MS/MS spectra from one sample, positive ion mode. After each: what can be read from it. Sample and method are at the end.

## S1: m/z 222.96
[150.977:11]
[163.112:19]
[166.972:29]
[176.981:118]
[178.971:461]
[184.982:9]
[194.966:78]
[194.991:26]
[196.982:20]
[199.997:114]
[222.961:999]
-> Likely inorganic or metal-containing ion. It comes off at 8.8 min.

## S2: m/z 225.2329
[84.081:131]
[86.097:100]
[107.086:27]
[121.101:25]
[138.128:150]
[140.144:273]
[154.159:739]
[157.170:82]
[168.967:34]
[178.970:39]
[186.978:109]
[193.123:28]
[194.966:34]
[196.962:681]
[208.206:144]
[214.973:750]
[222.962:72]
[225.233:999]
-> By mass alone: 157.170 C9H21N2+, 154.159 C10H20N+, 140.144 C9H18N+, 138.128 C9H16N+, 86.097 C5H12N+, 84.081 C5H10N+. Formula: undetermined. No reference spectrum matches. It comes off at 8.8 min.

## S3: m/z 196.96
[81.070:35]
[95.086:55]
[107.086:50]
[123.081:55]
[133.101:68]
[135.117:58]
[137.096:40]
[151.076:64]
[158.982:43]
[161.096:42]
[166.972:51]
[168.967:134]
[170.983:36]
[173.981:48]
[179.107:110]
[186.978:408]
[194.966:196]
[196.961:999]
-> Formula: undetermined. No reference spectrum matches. It comes off at 8.8 min.

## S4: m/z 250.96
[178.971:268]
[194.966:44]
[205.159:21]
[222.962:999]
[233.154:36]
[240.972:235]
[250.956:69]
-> Likely inorganic or metal-containing ion. It comes off at 8.8 min.

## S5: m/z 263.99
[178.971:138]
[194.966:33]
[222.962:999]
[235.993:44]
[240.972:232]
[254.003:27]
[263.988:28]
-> Likely inorganic or metal-containing ion. It comes off at 8.8 min.

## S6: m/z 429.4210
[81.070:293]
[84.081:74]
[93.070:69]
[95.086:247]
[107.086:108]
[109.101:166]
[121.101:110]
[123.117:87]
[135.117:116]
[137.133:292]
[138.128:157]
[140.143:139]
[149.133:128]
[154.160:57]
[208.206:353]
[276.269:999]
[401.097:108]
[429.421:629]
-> By mass alone: 149.133 C11H17+, 140.143 C9H18N+, 138.128 C9H16N+, 137.133 C10H17+, 135.117 C10H15+, 109.101 C8H13+, 95.086 C7H11+, 81.070 C6H9+. Formula: undetermined. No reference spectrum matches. It comes off at 8.8 min.

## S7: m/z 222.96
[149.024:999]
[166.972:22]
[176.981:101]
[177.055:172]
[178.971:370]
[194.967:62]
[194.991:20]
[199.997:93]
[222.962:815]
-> Likely inorganic or metal-containing ion. This scan alone may not settle the call. It comes off at 8.9 min.

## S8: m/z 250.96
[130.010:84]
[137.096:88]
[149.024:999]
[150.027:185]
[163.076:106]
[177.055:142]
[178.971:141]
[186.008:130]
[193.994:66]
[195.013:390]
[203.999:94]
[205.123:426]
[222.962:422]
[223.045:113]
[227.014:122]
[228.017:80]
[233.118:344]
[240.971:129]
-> Likely inorganic or metal-containing ion. This scan alone may not settle the call. It comes off at 8.9 min.

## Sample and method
Study organism: Pseudonitzschia
MS platform: Q-Exactive
Extract: unfiltered
Material: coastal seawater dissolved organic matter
Setting: coastal seawater site
Study: Pseudonitzschia Metabolomes
